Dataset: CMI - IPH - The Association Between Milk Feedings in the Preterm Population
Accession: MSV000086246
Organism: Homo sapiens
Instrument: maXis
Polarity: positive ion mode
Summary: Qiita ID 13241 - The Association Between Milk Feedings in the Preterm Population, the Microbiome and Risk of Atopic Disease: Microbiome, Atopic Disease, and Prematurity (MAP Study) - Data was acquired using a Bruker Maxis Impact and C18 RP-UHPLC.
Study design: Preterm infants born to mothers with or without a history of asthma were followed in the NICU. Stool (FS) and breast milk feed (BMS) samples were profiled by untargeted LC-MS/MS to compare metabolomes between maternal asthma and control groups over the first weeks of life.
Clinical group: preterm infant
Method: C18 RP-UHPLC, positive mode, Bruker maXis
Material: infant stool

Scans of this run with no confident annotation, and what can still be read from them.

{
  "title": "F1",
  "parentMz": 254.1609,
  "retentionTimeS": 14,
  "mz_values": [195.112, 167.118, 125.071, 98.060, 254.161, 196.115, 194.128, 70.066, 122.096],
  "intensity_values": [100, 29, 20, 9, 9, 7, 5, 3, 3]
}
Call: [M+H]+ of C11H19N5O2; a weak lead is Verpacamide A, NC(N)=NCCCC1NC(=O)C2CCCN2C1=O or something close to it. Class: Carboxylic acids and derivatives. (p = 0.68).
Annotated peaks: 98.060: C5H8NO+ (loss of C6H12N4O) | 125.071: C6H9N2O+ (loss of C5H11N3O) | 167.118: C9H15N2O+ (loss of C2H5N3O) | 194.128: C10H16N3O+ (loss of CH4N2O) | 195.112: C10H15N2O2+ (loss of CH5N3) | 254.161: C11H20N5O2+ (precursor)
Candidates for C11H19N5O2 [M+H]+, with the chance of each: Verpacamide A, NC(N)=NCCCC1NC(=O)C2CCCN2C1=O: 68% | something else: 32%

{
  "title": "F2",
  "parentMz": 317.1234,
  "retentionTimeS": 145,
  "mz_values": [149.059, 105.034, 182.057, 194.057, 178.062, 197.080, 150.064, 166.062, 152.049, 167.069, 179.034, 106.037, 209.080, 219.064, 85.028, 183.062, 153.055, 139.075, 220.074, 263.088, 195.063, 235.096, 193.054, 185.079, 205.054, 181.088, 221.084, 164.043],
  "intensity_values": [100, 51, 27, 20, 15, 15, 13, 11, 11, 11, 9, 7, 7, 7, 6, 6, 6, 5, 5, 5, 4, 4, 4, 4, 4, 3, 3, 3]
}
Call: Likely formula C14H20O8 ([M+H]+, ion C14H21O8+). A better scan would help confirm this. (p = 0.78).
Annotated peaks: 85.028: C4H5O2+ | 105.034: C7H5O+ | 139.075: C8H11O2+ (loss of C6H10O6) | 149.059: C9H9O2+ (loss of C5H12O6) | 153.055: C8H9O3+ (loss of C6H12O5) | 166.062: C9H10O3+• | 167.069: C9H11O3+ (loss of C5H10O5) | 178.062: C10H10O3+• | 182.057: C9H10O4+• | 194.057: C10H10O4+• | 197.080: C10H13O4+ (loss of C4H8O4) | 209.080: C11H13O4+ (loss of C3H8O4) | 235.096: C13H15O4+ (loss of CH6O4)

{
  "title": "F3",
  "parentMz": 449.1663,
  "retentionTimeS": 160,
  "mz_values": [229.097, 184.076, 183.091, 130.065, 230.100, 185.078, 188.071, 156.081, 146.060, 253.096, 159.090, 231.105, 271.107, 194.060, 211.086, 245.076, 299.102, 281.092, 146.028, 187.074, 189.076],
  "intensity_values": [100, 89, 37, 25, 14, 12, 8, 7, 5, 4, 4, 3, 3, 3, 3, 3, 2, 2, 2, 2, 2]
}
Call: Low-mass fragments fit 156.081 C11H10N+, 130.065 C9H8N+.

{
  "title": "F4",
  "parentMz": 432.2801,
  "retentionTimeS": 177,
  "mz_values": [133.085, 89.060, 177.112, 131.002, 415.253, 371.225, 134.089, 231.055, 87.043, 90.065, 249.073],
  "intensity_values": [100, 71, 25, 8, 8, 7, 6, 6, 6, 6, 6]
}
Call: [M+NH4]+ of C18H38O10, probably Nonaethylene glycol, OCCOCCOCCOCCOCCOCCOCCOCCOCCO. (p = 0.86).
Annotated peaks: 87.043: C4H7O2+ | 89.060: C4H9O2+ from *CCOCCO | 133.085: C6H13O3+ from *CCOCCOCCO | 177.112: C8H17O4+ from *CCOCCOCCOCCO | 415.253: C18H39O10+ (loss of NH3)
Candidates for C18H38O10 [M+NH4]+, with the chance of each: Nonaethylene glycol, OCCOCCOCCOCCOCCOCCOCCOCCOCCO: 86% | something else: 14%

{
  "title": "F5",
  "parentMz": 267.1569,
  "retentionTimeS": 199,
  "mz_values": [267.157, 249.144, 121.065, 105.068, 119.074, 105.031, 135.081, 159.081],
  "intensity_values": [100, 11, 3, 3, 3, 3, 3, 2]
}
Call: Composition C13H24NaO4+; not identified further. A better scan would help confirm this.

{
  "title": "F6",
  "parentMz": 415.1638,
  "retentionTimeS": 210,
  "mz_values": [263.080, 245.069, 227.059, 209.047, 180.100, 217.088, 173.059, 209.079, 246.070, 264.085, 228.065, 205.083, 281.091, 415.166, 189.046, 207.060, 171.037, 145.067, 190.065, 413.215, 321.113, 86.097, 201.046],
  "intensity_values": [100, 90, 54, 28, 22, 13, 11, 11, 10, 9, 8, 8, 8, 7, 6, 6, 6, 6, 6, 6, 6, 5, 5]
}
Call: Reads as metal adduct ion. A better scan would help confirm this. (p = 0.79)

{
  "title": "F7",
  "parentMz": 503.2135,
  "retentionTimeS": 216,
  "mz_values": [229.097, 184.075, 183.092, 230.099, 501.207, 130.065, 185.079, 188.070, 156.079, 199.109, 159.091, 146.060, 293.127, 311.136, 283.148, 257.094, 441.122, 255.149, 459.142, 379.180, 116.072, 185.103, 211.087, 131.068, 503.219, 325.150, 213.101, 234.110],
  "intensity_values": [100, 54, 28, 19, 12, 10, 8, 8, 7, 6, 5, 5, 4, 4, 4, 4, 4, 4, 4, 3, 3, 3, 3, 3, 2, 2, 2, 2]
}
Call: Low-mass fragments fit 159.091 C10H11N2+, 130.065 C9H8N+.

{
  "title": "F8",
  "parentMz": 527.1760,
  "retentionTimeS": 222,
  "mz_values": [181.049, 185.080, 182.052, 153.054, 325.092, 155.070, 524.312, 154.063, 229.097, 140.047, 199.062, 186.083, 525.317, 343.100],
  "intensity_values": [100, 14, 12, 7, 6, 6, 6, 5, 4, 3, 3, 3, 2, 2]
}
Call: [M+H]+ of C24H30O13; a weak lead is COc1cc(C(=O)OCC2OC(Oc3cc(OC)c(OC)c(OC)c3)C(O)C(O)C2O)cc(OC)c1O or something close to it. Class: Tannins. (p = 0.53).
Annotated peaks: 153.054: C8H9O3+ | 155.070: C8H11O3+ | 181.049: C9H9O4+ | 185.080: C9H13O4+ | 325.092: C15H17O8+
Candidates for C24H30O13 [M+H]+, with the chance of each: COc1cc(C(=O)OCC2OC(Oc3cc(OC)c(OC)c(OC)c3)C(O)C(O)C2O)cc(OC)c1O: 12% | COc1cc(OC)c(OC2OC(COC(=O)c3cc(OC)c(O)c(OC)c3)C(O)C(O)C2O)c(OC)c1 (in silico): 4% | something else: 84%

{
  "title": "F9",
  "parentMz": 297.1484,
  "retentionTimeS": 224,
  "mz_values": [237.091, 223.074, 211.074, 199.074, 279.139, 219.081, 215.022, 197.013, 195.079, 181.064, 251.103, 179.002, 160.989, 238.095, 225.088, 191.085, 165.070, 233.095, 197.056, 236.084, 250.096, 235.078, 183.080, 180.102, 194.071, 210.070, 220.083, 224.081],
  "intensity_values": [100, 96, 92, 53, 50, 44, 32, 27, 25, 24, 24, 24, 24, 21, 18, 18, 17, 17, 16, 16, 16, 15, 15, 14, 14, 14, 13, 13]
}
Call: Likely formula C19H20O3 ([M+H]+, ion C19H21O3+). (p = 0.86).
Annotated peaks: 165.070: C13H9+ (loss of C6H12O3) | 181.064: C13H9O+ (loss of C6H12O2) | 183.080: C13H11O+ (loss of C6H10O2) | 191.085: C15H11+ (loss of C4H10O3) | 199.074: C13H11O2+ (loss of C6H10O) | 211.074: C14H11O2+ (loss of C5H10O) | 219.081: C16H11O+ (loss of C3H10O2) | 223.074: C15H11O2+ (loss of C4H10O) | 233.095: C17H13O+ (loss of C2H8O2) | 236.084: C16H12O2+• | 237.091: C16H13O2+ (loss of C3H8O)

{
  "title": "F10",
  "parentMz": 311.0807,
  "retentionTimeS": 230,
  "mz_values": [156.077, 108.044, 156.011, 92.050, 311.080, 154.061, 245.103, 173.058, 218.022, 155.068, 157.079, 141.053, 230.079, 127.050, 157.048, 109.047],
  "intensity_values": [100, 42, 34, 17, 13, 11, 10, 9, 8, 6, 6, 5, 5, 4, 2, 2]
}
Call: [M+H]+ of C12H14N4O4S, probably Sulfadimethoxine, COc1cc(NS(=O)(=O)c2ccc(N)cc2)nc(OC)n1. Class: Benzene and substituted derivatives. (p = 0.79).
Annotated peaks: 92.050: C6H6N+ from *c1ccc(N)cc1 | 108.044: C6H6NO+ | 154.061: C6H8N3O2+ from *Nc1cc(OC)nc(OC)n1 | 156.011: C6H6NO2S+ from *S(=O)(=O)c1ccc(N)cc1 | 156.077: C6H10N3O2+ from *Nc1cc(OC)nc(OC)n1 | 218.022: C6H8N3O4S+ from *S(=O)(=O)Nc1cc(OC)nc(OC)n1 | 245.103: C12H13N4O2+ (loss of H2O2S) | 311.080: C12H15N4O4S+ (precursor)
Candidates for C12H14N4O4S [M+H]+, with the chance of each: Sulfadimethoxine, COc1cc(NS(=O)(=O)c2ccc(N)cc2)nc(OC)n1: 79% | sulphamoprine, COc1cc(OC)nc(NS(=O)(=O)c2ccc(N)cc2)n1: 9% | Sulfadoxine, COc1ncnc(NS(=O)(=O)c2ccc(N)cc2)c1OC: 5% | something else: 7%

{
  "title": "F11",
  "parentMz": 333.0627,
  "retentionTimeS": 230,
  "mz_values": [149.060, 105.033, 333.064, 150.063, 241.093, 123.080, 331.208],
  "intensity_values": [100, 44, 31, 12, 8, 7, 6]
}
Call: [M+Na]+ of C12H14N4O4S, probably Sulfadimethoxine, COc1cc(NS(=O)(=O)c2ccc(N)cc2)nc(OC)n1. Class: Benzene and substituted derivatives. This ion alone may not settle the call. (p = 0.74).
Annotated peaks: 105.033: C7H5O+ | 123.080: C8H11O+ | 149.060: C9H9O2+ (loss of C3H5N4NaO2S) | 241.093: C9H13N4O4+ (loss of C3HNaS) | 333.064: C12H14N4NaO4S+ (precursor)

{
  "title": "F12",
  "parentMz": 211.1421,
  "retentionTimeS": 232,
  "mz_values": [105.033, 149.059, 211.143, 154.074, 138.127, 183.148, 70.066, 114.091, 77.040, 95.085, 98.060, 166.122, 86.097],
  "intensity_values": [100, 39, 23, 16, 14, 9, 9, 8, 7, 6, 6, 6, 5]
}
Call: Tentative composition C11H19N2O2+. (p = 0.75).
Annotated peaks: 86.097: C5H12N+ (loss of C6H7NO2) | 95.085: C7H11+ (loss of C4H8N2O2) | 98.060: C5H8NO+ (loss of C6H11NO) | 105.033: C7H5O+ (loss of C4H14N2O) | 114.091: C6H12NO+ (loss of C5H7NO) | 138.127: C9H16N+ (loss of C2H3NO2) | 154.074: C7H10N2O2+• | 166.122: C10H16NO+ (loss of CH3NO) | 183.148: C10H19N2O+ (loss of CO) | 211.143: C11H19N2O2+ (precursor)

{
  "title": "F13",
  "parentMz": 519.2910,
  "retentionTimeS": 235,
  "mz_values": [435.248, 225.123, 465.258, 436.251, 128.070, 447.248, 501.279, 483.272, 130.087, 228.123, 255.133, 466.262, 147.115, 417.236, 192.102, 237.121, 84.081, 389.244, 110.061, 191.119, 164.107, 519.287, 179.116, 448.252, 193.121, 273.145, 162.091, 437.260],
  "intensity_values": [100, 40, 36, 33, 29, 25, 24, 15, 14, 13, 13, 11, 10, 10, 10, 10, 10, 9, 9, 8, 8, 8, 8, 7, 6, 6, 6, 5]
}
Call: Likely formula C24H42N2O10 ([M+H]+, ion C24H43N2O10+). (p = 0.78).
Annotated peaks: 84.081: C5H10N+ | 128.070: C6H10NO2+ | 130.087: C6H12NO2+ | 162.091: C10H12NO+ | 164.107: C10H14NO+ | 191.119: C11H15N2O+ | 192.102: C11H14NO2+ | 225.123: C11H17N2O3+ | 228.123: C11H18NO4+ | 255.133: C12H19N2O4+ | 389.244: C22H33N2O4+ (loss of C2H10O6) | 417.236: C20H35NO8+• | 435.248: C23H35N2O6+ (loss of CH8O4) | 447.248: C24H35N2O6+ (loss of H8O4) | 465.258: C24H37N2O7+ (loss of 3 H2O) | 501.279: C24H41N2O9+ (loss of H2O) | 519.287: C24H43N2O10+ (precursor)

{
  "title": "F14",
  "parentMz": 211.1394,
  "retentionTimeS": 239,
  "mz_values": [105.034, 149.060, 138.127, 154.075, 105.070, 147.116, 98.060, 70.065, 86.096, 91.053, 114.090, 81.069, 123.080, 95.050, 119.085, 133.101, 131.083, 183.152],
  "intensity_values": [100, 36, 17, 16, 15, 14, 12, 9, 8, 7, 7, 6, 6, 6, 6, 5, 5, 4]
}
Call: Low-mass fragments fit 138.127 C9H16N+.

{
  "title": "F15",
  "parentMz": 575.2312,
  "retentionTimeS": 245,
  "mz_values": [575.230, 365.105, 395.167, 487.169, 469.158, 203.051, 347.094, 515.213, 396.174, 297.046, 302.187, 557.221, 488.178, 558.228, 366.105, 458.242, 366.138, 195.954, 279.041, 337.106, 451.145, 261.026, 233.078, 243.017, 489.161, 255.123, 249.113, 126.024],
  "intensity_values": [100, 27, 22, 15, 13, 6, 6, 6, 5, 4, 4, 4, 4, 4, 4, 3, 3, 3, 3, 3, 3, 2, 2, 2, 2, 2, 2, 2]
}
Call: Likely formula C24H40O14 ([M+Na]+, ion C24H40NaO14+). (p = 0.85).
Annotated peaks: 233.078: C11H14NaO4+ | 249.113: C14H17O4+ | 302.187: C19H26O3+• | 347.094: C12H20NaO10+ | 365.105: C12H22NaO11+ | 395.167: C18H28NaO8+ (loss of C6H12O6) | 451.145: C18H27O13+ (loss of C6H13NaO) | 515.213: C24H35O12+ (loss of H5NaO2) | 557.221: C24H38NaO13+ (loss of H2O) | 558.228: C24H39NaO13+• | 575.230: C24H40NaO14+ (precursor)

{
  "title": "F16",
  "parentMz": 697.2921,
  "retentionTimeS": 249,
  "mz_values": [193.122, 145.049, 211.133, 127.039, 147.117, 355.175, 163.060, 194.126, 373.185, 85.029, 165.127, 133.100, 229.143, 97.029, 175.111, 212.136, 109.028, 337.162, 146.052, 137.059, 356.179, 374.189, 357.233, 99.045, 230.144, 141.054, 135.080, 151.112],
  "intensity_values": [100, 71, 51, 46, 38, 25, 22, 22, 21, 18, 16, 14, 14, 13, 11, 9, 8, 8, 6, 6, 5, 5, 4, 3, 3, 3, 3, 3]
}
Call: Tentative composition C30H49O18+. (p = 0.50).
Annotated peaks: 85.029: C4H5O2+ | 97.029: C5H5O2+ | 109.028: C6H5O2+ | 127.039: C6H7O3+ | 133.100: C10H13+ | 137.059: C8H9O2+ | 145.049: C6H9O4+ | 147.117: C11H15+ | 163.060: C6H11O5+ | 165.127: C11H17O+ | 175.111: C12H15O+ | 193.122: C12H17O2+ | 211.133: C12H19O3+ | 229.143: C12H21O4+ | 355.175: C18H27O7+ | 373.185: C18H29O8+

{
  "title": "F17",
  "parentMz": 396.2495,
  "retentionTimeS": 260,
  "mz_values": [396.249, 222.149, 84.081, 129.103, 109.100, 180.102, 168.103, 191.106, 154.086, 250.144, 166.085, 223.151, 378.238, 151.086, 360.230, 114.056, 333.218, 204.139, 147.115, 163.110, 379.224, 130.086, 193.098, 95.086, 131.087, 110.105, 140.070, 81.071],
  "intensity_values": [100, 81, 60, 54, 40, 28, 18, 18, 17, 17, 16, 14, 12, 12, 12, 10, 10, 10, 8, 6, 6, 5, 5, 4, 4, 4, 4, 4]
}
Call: Likely formula C20H33N3O5 ([M+H]+, ion C20H34N3O5+). Class: Carboxylic acids and derivatives. (p = 0.84).
Annotated peaks: 81.071: C6H9+ | 84.081: C5H10N+ | 95.086: C7H11+ | 109.100: C8H13+ | 114.056: C5H8NO2+ | 129.103: C6H13N2O+ | 130.086: C6H12NO2+ | 140.070: C7H10NO2+ | 151.086: C8H11N2O+ | 154.086: C8H12NO2+ | 166.085: C9H12NO2+ | 168.103: C9H14NO2+ | 180.102: C10H14NO2+ | 191.106: C12H15O2+ | 193.098: C10H13N2O2+ | 204.139: C13H18NO+ (loss of C7H16N2O4) | 222.149: C13H20NO2+ (loss of C7H14N2O3) | 250.144: C14H20NO3+ (loss of C6H14N2O2) | 378.238: C20H32N3O4+ (loss of H2O) | 396.249: C20H34N3O5+ (precursor)

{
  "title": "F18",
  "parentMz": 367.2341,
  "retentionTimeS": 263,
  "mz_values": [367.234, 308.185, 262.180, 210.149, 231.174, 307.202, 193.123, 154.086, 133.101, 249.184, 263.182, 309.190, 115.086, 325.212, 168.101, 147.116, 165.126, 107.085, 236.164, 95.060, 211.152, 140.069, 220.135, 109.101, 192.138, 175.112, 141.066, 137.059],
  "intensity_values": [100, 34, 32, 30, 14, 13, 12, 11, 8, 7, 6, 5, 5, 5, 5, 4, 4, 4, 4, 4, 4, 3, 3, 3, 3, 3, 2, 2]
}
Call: Formula candidates: C18H31N4O4+ 0.38. Low-mass fragments fit 154.086 C8H12NO2+, 133.101 C10H13+, 115.086 C5H11N2O+, 109.101 C8H13+, 95.060 C5H7N2+.

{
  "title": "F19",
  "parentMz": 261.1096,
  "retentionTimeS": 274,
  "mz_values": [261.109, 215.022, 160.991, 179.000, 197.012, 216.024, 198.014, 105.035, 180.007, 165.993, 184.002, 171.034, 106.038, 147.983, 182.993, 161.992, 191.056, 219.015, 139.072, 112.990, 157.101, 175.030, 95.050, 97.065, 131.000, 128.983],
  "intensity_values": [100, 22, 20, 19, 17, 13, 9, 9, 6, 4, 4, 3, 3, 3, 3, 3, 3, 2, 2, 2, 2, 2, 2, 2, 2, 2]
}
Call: Composition C13H18NaO4+; not identified further. This ion alone may not settle the call.
